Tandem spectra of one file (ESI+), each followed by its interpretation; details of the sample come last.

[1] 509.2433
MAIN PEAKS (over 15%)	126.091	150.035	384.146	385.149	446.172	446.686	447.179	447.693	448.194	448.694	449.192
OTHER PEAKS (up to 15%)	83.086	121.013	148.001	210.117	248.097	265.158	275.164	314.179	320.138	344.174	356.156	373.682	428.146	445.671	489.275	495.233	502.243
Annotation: Small ions: 126.091 C7H12NO+, 83.086 C6H11+. Retention time: 270 s.

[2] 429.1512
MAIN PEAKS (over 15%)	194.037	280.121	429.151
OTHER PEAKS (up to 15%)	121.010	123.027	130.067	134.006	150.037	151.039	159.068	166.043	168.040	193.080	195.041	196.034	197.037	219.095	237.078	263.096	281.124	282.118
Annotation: [M+H]+ of C22H25ClN4OS; best candidate, uncertain: CSc1ccccc1C(=N)N1CCN(CCc2cc3c(cc2Cl)NC(=O)C3)CC1. Class: Indoles and derivatives. Confidence 0.64. Retention time: 172 s.
Candidates for C22H25ClN4OS [M+H]+, with the chance of each: CSc1ccccc1C(=N)N1CCN(CCc2cc3c(cc2Cl)NC(=O)C3)CC1: 0.64 | other: 0.36
Peaks: 123.027 C7H7S+ | 150.037 C8H8NS+ | 159.068 C7H12ClN2+ | 166.043 C7H8N3S+ | 196.034 C13H8S+• | 280.121 C14H19ClN3O+ | 429.151 C22H26ClN4OS+ (precursor)

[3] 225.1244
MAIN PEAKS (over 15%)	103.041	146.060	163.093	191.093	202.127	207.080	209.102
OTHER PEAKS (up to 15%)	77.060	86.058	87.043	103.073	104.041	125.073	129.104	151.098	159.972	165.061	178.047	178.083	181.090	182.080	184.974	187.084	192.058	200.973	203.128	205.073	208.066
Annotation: Small ions: 77.060 C3H9O2+. Retention time: 56 s.

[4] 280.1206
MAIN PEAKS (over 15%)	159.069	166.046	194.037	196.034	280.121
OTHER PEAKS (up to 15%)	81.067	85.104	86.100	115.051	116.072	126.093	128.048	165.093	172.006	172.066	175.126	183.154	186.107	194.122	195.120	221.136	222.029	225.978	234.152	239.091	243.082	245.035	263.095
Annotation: C14H19ClN3O+; most likely C14H18ClN3O as [M+H]+. No structure assigned. Confidence 0.75. Retention time: 113 s.
Candidates for C14H18ClN3O [M+H]+, with the chance of each: 6-chloro-5-(2-piperazin-1-ylethyl)-1,3-dihydroindol-2-one, O=C1Cc2cc(CCN3CCNCC3)c(Cl)cc2N1: 0.48 | other: 0.52
Peaks: 194.037 C10H9ClNO+ loss of C4H10N2 | 263.095 C14H16ClN2O+ loss of NH3 | 280.121 C14H19ClN3O+ (precursor)

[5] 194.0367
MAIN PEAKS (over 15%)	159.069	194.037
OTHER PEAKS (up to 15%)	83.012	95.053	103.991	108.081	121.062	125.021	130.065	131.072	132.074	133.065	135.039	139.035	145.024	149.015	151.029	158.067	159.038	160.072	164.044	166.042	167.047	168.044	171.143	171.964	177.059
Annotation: Composition C10H9ClNO+; not identified further. A better scan would help confirm this. Retention time: 171 s.

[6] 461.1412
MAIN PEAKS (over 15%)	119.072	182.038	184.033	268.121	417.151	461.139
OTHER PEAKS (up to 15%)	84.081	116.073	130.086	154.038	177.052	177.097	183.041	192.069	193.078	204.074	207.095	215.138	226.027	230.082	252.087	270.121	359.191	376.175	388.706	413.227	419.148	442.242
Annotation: Mass differences fit CO2 to 417.151. Small ions: 84.081 C5H10N+. Retention time: 144 s.

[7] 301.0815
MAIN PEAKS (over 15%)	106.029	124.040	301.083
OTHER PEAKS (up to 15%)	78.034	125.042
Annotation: Ion formula probably C15H13N2O5+. This ion alone may not settle the call. Confidence 0.58. Retention time: 186 s.
Peaks: 78.034 C5H4N+ | 106.029 C6H4NO+ | 124.040 C6H6NO2+ | 301.083 C15H13N2O5+ (precursor)

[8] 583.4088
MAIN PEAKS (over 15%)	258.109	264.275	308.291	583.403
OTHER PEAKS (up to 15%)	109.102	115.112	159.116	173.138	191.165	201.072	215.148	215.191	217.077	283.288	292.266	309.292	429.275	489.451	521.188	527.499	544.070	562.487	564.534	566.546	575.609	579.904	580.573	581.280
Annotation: Small ions: 173.138 C7H17N4O+, 159.116 C12H15+, 115.112 C7H15O+. Retention time: 528 s.

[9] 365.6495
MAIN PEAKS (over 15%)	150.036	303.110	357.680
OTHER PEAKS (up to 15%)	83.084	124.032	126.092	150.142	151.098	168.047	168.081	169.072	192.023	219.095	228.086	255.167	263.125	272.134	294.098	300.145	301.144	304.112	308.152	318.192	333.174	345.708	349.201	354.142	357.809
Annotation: Small ions: 126.092 C7H12NO+, 83.084 C6H11+. Retention time: 271 s.

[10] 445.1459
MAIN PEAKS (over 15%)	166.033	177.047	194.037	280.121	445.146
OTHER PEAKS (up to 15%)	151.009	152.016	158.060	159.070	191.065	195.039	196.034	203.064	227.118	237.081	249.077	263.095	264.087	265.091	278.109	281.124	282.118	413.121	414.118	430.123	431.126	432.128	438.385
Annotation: Tentatively CS(=O)c1ccccc1C(=N)N1CCN(CCc2cc3c(cc2Cl)NC(=O)C3)CC1 or a related isomer (C22H25ClN4O2S, [M+H]+). Confidence 0.52. Retention time: 136 s.
Candidates for C22H25ClN4O2S [M+H]+, with the chance of each: CS(=O)c1ccccc1C(=N)N1CCN(CCc2cc3c(cc2Cl)NC(=O)C3)CC1: 0.36 | other: 0.64
Peaks: 151.009 C4H8ClN2S+ | 152.016 C7H6NOS+ | 159.070 C5H11N4S+ | 191.065 C9H16ClS+ | 196.034 C13H8S+• | 280.121 C14H19ClN3O+ | 430.123 C21H23ClN4O2S+• | 445.146 C22H26ClN4O2S+ (precursor)

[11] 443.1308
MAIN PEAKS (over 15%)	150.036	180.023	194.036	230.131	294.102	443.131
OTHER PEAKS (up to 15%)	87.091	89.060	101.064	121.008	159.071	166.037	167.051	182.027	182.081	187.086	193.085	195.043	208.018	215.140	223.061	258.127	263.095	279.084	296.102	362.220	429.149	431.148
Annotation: Small ions: 89.060 C4H9O2+, 87.091 C4H11N2+. Retention time: 165 s.

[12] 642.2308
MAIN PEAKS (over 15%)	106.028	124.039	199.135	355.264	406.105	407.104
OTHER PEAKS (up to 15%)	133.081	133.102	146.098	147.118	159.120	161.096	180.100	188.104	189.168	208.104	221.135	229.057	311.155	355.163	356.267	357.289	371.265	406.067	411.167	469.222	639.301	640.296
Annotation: Small ions: 147.118 C11H15+, 133.102 C10H13+, 124.039 C6H6NO2+. Retention time: 250 s.

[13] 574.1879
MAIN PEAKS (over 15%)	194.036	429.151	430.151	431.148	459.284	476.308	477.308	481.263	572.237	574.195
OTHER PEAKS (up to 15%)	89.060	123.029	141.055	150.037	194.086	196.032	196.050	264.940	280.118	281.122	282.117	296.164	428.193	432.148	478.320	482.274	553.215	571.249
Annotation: Small ions: 141.055 C7H9O3+, 89.060 C4H9O2+. Retention time: 153 s.

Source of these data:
Organism: Homo sapiens
Mass spectrometer: maXis
Study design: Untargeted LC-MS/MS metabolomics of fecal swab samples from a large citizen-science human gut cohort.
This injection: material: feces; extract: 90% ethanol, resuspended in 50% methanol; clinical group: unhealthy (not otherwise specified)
Data set: AmericanGut3K dataset
Keywords: Fecal
